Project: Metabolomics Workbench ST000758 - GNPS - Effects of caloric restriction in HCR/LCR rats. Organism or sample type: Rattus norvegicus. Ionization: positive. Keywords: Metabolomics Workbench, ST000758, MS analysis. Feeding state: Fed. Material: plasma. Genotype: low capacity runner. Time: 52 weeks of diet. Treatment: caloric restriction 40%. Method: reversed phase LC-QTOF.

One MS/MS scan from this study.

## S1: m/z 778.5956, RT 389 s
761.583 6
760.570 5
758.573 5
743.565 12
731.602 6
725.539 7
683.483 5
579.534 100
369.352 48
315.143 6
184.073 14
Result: Tentative composition C49H80NO6+. This ion alone may not settle the call.
